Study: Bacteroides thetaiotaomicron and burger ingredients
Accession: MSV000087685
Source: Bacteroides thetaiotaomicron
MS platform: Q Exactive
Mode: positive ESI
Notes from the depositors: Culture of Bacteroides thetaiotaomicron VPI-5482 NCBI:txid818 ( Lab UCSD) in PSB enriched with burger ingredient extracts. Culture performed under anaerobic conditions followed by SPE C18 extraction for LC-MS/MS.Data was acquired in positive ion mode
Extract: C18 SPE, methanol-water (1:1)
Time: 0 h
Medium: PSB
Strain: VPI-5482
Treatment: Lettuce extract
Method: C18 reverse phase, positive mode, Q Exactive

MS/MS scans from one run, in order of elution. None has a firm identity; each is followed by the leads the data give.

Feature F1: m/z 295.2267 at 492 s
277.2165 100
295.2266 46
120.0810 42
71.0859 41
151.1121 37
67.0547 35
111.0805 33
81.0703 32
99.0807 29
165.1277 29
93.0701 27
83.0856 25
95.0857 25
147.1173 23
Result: Neutral losses: H2O to 277.2165. Fragments with one fitting formula: 165.1277 C11H17O+, 151.1121 C10H15O+, 147.1173 C11H15+, 111.0805 C7H11O+, 99.0807 C6H11O+, 95.0857 C7H11+, 93.0701 C7H9+, 83.0856 C6H11+, 81.0703 C6H9+, 71.0859 C5H11+, 67.0547 C5H7+. No formula scored well. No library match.

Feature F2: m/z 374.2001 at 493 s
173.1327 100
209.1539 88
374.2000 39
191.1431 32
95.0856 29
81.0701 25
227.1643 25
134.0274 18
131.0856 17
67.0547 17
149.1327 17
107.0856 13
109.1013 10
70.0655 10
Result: Tentative formulas, best first: C18H32NO5S+, score 0.89. The first would be C18H31NO5S as [M+H]+. If C18H32NO5S+: peaks explained: 227.1643 C13H23O3+, 209.1539 C13H21O2+, 191.1431 C13H19O+, 173.1327 C13H17+, 149.1327 C11H17+, 134.0274 C4H8NO2S+, 131.0856 C10H11+, 109.1013 C8H13+, 107.0856 C8H11+, 95.0856 C7H11+, 81.0701 C6H9+, 70.0655 C4H8N+, 67.0547 C5H7+. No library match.

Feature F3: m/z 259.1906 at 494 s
223.1697 100 C14H23O2+ (loss of 2 H2O)
71.0860 88 C5H11+ (loss of C9H16O4)
99.0806 74 C6H11O+ (loss of C8H16O3)
205.1588 64 C14H21O+ (loss of 3 H2O)
259.1902 62 C14H27O4+ (precursor)
139.1119 60 C9H15O+ (loss of C5H12O3)
107.0857 38 C8H11+ (loss of C6H16O4)
93.0701 31 C7H9+ (loss of C7H18O4)
121.1013 31 C9H13+ (loss of C5H14O4)
69.0703 28 C5H9+ (loss of C9H18O4)
149.1327 26 C11H17+ (loss of C3H10O4)
187.1487 26 C14H19+ (loss of H8O4)
83.0859 24 C6H11+ (loss of C8H16O4)
95.0857 24 C7H11+ (loss of C7H16O4)
Result: Tentatively the lipid FA 14:1;O2 (C14H26O4, [M+H]+). Confidence 0.56.

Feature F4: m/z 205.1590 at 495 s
205.1590 100 C14H21O+ (precursor)
188.0707 32
181.9931 30
187.1482 23 C14H19+ (loss of H2O)
146.0604 22
149.0963 20 C10H13O+ (loss of C4H8)
158.9768 16
145.1015 14 C11H13+ (loss of C3H8O)
121.1015 14 C9H13+ (loss of C5H8O)
131.0859 13 C10H11+ (loss of C4H10O)
135.0806 13 C9H11O+ (loss of C5H10)
159.1170 11 C12H15+ (loss of C2H6O)
163.9688 10
107.0857 10 C8H11+ (loss of C6H10O)
Result: The ion is C14H21O+. Confidence 1.00.

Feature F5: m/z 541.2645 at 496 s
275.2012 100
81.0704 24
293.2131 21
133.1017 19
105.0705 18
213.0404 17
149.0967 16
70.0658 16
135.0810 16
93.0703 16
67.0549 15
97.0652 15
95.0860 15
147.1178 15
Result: Fragments with one fitting formula: 149.0967 C10H13O+, 135.0810 C9H11O+, 133.1017 C10H13+, 105.0705 C8H9+, 97.0652 C6H9O+, 95.0860 C7H11+, 93.0703 C7H9+, 81.0704 C6H9+, 70.0658 C4H8N+, 67.0549 C5H7+. Possible markers: 70.0658 (proline immonium). No formula scored well. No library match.

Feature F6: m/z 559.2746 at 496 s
275.2009 100 C18H27O2+
93.0701 38 C7H9+
277.2159 27 C18H29O2+
81.0702 25 C6H9+
121.1012 24 C9H13+
133.1015 24 C10H13+
107.0857 23 C8H11+
95.0856 20 C7H11+
293.2108 19 C18H29O3+
135.1169 19 C10H15+
235.1704 19 C15H23O2+
67.0547 18 C5H7+
119.0857 16 C9H11+
147.1169 16 C11H15+
Result: Ion formula probably C27H43O12+. Confidence 0.53.

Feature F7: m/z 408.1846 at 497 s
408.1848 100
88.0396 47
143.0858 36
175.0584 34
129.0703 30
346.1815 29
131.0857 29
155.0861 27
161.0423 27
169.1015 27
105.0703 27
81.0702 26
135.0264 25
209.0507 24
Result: Tentative formulas, best first: C21H30NO5S+, score 0.83. The first would be C21H29NO5S as [M+H]+. If C21H30NO5S+: assigned ions: 175.0584 C11H11S+, 169.1015 C13H13+, 161.0423 C10H9S+, 155.0861 C12H11+, 143.0858 C11H11+, 135.0264 C8H7S+, 131.0857 C10H11+, 129.0703 C10H9+, 105.0703 C8H9+, 88.0396 C3H6NO2+, 81.0702 C6H9+. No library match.

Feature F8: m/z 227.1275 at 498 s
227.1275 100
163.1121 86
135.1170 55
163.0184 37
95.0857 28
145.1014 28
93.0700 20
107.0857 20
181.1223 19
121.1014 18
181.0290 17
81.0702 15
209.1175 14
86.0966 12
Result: Neutral losses: CH2O2 to 181.1223, CH2O2 + H2O to 163.1121, C5H8O4 to 95.0857, C6H10O4 to 81.0702. Fragments with one fitting formula: 163.1121 C11H15O+, 135.1170 C10H15+, 121.1014 C9H13+, 107.0857 C8H11+, 95.0857 C7H11+, 93.0700 C7H9+, 86.0966 C5H12N+, 81.0702 C6H9+. No formula scored well. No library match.

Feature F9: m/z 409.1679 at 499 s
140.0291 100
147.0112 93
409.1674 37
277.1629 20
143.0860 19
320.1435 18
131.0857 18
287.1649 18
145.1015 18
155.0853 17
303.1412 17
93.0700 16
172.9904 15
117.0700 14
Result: Tentative formulas, best first: C21H29O6S+, score 0.81. The first would be C21H28O6S as [M+H]+. If C21H29O6S+: main product ions: 303.1412 C18H23O2S+, 287.1649 C18H23O3+, 277.1629 C17H25OS+, 172.9904 C6H5O4S+, 155.0853 C12H11+, 147.0112 C5H7O3S+, 145.1015 C11H13+, 143.0860 C11H11+, 131.0857 C10H11+, 117.0700 C9H9+, 93.0700 C7H9+. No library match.

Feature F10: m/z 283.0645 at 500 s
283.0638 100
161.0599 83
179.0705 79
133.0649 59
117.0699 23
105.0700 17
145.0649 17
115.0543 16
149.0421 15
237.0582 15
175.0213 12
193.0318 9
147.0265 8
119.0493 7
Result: Neutral losses: CH2O2 to 237.0582. Tentative formulas, best first: C13H15O5S+, score 0.65. The first would be C13H14O5S as [M+H]+. If C13H15O5S+: peaks explained: 237.0582 C12H13O3S+, 193.0318 C10H9O2S+, 179.0705 C10H11O3+, 175.0213 C10H7OS+, 161.0599 C10H9O2+, 149.0421 C9H9S+, 147.0265 C9H7S+, 145.0649 C10H9O+, 133.0649 C9H9O+, 119.0493 C8H7O+, 117.0699 C9H9+, 115.0543 C9H7+, 105.0700 C8H9+. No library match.

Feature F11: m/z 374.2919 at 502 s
62.0605 100 C2H8NO+
338.2705 32 C20H36NO3+ (loss of 2 H2O)
238.1803 25
81.0702 22 C6H9+
320.2599 19 C20H34NO2+ (loss of 3 H2O)
275.2013 19 C18H27O2+ (loss of C2H13NO3)
70.0654 17 C4H8N+
86.0967 16 C5H12N+
95.0855 13 C7H11+
293.2098 11
209.1541 11
107.0861 10 C8H11+
226.1806 10 C13H24NO2+ (loss of C7H16O3)
137.0595 9 C8H9O2+
Result: Tentatively the lipid NAE 18:1;O3 (C20H39NO5, [M+H]+). A better scan would help confirm this. Confidence 0.64.

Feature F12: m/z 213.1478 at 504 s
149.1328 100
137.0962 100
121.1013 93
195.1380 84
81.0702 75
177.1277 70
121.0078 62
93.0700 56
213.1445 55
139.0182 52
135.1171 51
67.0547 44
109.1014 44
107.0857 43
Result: Neutral losses: H2O to 195.1380, 2 H2O to 177.1277, CH2O2 + H2O to 149.1328. Fragments with one fitting formula: 149.1328 C11H17+, 137.0962 C9H13O+, 135.1171 C10H15+, 121.1013 C9H13+, 109.1014 C8H13+, 107.0857 C8H11+, 93.0700 C7H9+, 81.0702 C6H9+, 67.0547 C5H7+. No formula scored well. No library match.

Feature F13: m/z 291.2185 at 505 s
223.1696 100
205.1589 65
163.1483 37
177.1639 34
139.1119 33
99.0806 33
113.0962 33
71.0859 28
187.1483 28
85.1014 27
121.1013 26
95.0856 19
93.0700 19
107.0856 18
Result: Fragments with one fitting formula: 113.0962 C7H13O+, 99.0806 C6H11O+, 85.1014 C6H13+, 71.0859 C5H11+. No formula scored well. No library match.

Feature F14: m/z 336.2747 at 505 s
223.1696 100 C14H23O2+ (loss of C3H15NO3)
205.1591 41 C14H21O+ (loss of C3H17NO4)
241.1803 40 C14H25O3+ (loss of C3H13NO2)
255.1957 23 C15H27O3+ (loss of C2H11NO2)
113.0964 20 C7H13O+
177.1639 20 C13H21+ (loss of C4H17NO5)
99.0806 18 C6H11O+
139.1120 18 C9H15O+ (loss of C8H23NO4)
163.1484 18 C12H19+ (loss of C5H19NO5)
237.1851 15 C15H25O2+ (loss of C2H13NO3)
71.0860 14 C5H11+
187.1483 13
85.1014 11 C6H13+
273.2066 11 C15H29O4+ (loss of C2H9NO)
Result: C17H38NO5+; most likely C17H34O5 as [M+NH4]+. No structure assigned. Confidence 0.78.

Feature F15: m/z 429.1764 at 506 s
220.1084 100 C11H14N3O2+
192.1133 60 C10H14N3O+
383.1721 28 C20H23N4O4+ (loss of CH2O2)
429.1788 23 C21H25N4O6+ (precursor)
355.1779 22 C19H23N4O3+ (loss of C2H2O3)
151.0864 17 C8H11N2O+
401.1846 16
294.1225 15 C14H18N2O5+•
136.0760 10 C8H10NO+
312.1340 9 C17H18N3O3+ (loss of C4H7NO3)
194.0927 7 C9H12N3O2+
165.0553 7 C9H9O3+
182.0816 7 C9H12NO3+
384.1552 7 C20H22N3O5+ (loss of CH3NO)
Result: Ion formula probably C21H25N4O6+. Confidence 0.59.

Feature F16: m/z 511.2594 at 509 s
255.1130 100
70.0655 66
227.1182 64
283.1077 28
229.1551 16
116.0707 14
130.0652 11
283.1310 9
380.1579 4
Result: Fragments with one fitting formula: 130.0652 C9H8N+, 116.0707 C5H10NO2+, 70.0655 C4H8N+. Possible markers: 70.0655 (proline immonium). No formula scored well. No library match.

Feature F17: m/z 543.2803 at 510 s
277.2167 100 C18H29O2+
213.0399 28 C9H9O6+
151.1124 23 C10H15O+
295.2278 21 C18H31O3+
109.0285 20 C6H5O2+
127.0397 19 C6H7O3+
71.0859 18 C5H11+
81.0701 17 C6H9+
95.0857 15 C7H11+
99.0808 15 C6H11O+
93.0700 12 C7H9+
81.0339 11 C5H5O+
97.0287 11 C5H5O2+
79.0547 9 C6H7+
Result: Ion formula probably C27H43O11+. Confidence 0.88.
Ranked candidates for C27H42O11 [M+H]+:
  0.12 CCCCCC(=O)C=CC=CCCCCCCCC(=O)OC1OC(COC(=O)CC(=O)O)C(O)C(O)C1O (in silico)
  0.88 something else

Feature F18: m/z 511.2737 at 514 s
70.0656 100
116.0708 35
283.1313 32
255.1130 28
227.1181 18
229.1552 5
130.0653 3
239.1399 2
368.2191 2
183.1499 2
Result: Fragments with one fitting formula: 116.0708 C5H10NO2+, 70.0656 C4H8N+. Possible markers: 70.0656 (proline immonium). No formula scored well. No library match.

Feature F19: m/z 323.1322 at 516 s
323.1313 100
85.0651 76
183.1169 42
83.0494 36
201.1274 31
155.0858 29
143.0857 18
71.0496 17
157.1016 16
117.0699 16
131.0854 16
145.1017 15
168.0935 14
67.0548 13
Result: Fragments with one fitting formula: 157.1016 C12H13+, 155.0858 C12H11+, 145.1017 C11H13+, 143.0857 C11H11+, 131.0854 C10H11+, 117.0699 C9H9+, 85.0651 C5H9O+, 83.0494 C5H7O+, 71.0496 C4H7O+, 67.0548 C5H7+. Tentative formulas, best first: C17H23O4S+, score 0.46. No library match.

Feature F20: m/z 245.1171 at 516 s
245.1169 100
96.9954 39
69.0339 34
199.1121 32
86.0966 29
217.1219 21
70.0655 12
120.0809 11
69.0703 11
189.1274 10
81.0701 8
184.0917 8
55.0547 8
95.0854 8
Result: Neutral losses: CO to 217.1219, CH2O2 to 199.1121. Fragments with one fitting formula: 120.0809 C8H10N+, 95.0854 C7H11+, 86.0966 C5H12N+, 81.0701 C6H9+, 70.0655 C4H8N+, 69.0703 C5H9+, 69.0339 C4H5O+, 55.0547 C4H7+. Possible markers: 120.0809 (phenylalanine immonium), 86.0966 (leucine or isoleucine immonium), 70.0655 (proline immonium). No formula scored well. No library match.

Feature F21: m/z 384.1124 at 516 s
245.1175 100 C15H17O3+ (loss of C2H5NO4S)
343.0850 97 C15H19O7S+ (loss of C2H3N)
263.1281 20 C15H19O4+ (loss of C2H3NO3S)
199.1119 19 C14H15O+ (loss of C3H7NO6S)
217.1226 15 C14H17O2+ (loss of C3H5NO5S)
69.0339 15 C4H5O+
189.1275 9 C13H17O+ (loss of C4H5NO6S)
171.0806 8 C12H11O+
172.0883 5
171.1169 5 C13H15+
161.0963 4
147.0806 4
227.1070 3
175.1120 3
Result: Ion formula probably C17H22NO7S+. Another ion of the same compound would help confirm this. Confidence 0.68.

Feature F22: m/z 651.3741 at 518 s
244.1295 100 C10H18N3O4+
70.0655 74 C4H8N+
147.0766 29 C5H11N2O3+
309.1816 13
130.0502 8 C5H8NO3+
227.1037 7
244.1038 3
219.9129 2
185.1446 2
511.3552 2
416.8496 2
150.1383 2
Result: Ion formula probably C31H51N6O9+. Confidence 0.77.

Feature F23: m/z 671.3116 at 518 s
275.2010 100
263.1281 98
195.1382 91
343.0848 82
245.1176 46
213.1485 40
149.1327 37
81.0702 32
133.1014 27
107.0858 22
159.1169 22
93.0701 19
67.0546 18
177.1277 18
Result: Fragments with one fitting formula: 159.1169 C12H15+, 149.1327 C11H17+, 133.1014 C10H13+, 107.0858 C8H11+, 93.0701 C7H9+, 81.0702 C6H9+, 67.0546 C5H7+. Tentative formulas, best first: C42H43N2O6+, score 0.13. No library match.

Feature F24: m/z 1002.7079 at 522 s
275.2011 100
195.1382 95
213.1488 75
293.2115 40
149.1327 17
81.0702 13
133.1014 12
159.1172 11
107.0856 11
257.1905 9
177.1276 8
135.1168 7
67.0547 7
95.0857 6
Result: Fragments with one fitting formula: 159.1172 C12H15+, 149.1327 C11H17+, 135.1168 C10H15+, 133.1014 C10H13+, 107.0856 C8H11+, 95.0857 C7H11+, 81.0702 C6H9+, 67.0547 C5H7+. No formula scored well. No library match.

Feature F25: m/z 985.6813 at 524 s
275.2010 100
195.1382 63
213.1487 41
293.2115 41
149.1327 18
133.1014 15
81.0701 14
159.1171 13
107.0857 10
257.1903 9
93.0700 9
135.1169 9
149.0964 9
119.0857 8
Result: Fragments with one fitting formula: 159.1171 C12H15+, 149.1327 C11H17+, 149.0964 C10H13O+, 135.1169 C10H15+, 133.1014 C10H13+, 119.0857 C9H11+, 107.0857 C8H11+, 93.0700 C7H9+, 81.0701 C6H9+. No formula scored well. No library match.

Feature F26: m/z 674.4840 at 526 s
275.2010 100 C18H27O2+
195.1382 89 C12H19O2+
213.1488 67 C12H21O3+
293.2114 32 C18H29O3+
149.1328 22 C11H17+
81.0702 21 C6H9+
107.0856 18 C8H11+
159.1172 16 C12H15+
133.1014 16 C10H13+
93.0701 10 C7H9+
135.1169 10 C10H15+
67.0547 10 C5H7+
177.1277 10 C12H17O+
95.0857 9 C7H11+
Result: C36H68NO10+; most likely C36H64O10 as [M+NH4]+. No structure assigned. Confidence 0.71.

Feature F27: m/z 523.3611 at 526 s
275.2010 100 C18H27O2+
81.0702 38 C6H9+
195.1381 28 C12H19O2+
133.1014 23 C10H13+
93.0702 22 C7H9+
107.0858 20 C8H11+
147.1171 20 C11H15+
119.0857 20 C9H11+
121.1013 19 C9H13+
67.0546 18 C5H7+
159.1168 18 C12H15+
149.1326 17 C11H17+
95.0855 16 C7H11+
105.0701 14 C8H9+
Result: Ion formula probably C30H51O7+. Confidence 0.65.

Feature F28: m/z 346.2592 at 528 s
195.1382 100
275.2010 97 C18H27O2+ (loss of H9NO3)
81.0702 53 C6H9+
149.1327 40 C11H17+ (loss of C7H19NO5)
133.1014 37 C10H13+
213.1487 36 C12H21O3+ (loss of C6H15NO2)
107.0857 36 C8H11+
93.0700 33 C7H9+
67.0547 28 C5H7+
159.1171 28 C12H15+ (loss of C6H21NO5)
95.0856 24 C7H11+
121.1013 22 C9H13+
119.0857 21 C9H11+
135.1170 20 C10H15+
Result: C18H36NO5+; most likely C18H32O5 as [M+NH4]+. No structure assigned. Likely class: Fatty Acyls. Confidence 0.98.

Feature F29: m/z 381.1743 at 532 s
381.1744 100 C20H29O5S+ (precursor)
143.0856 30 C11H11+
79.0545 26 C6H7+
157.1014 22 C12H13+
131.0854 22 C10H11+
81.0702 22 C6H9+
147.0107 19 C5H7O3S+
129.0702 19 C10H9+
93.0698 18 C7H9+
145.1015 18 C11H13+
259.1710 17
67.0549 16 C5H7+
83.0498 14 C5H7O+
117.0706 14 C9H9+
Result: Ion formula probably C20H29O5S+. Confidence 0.60.
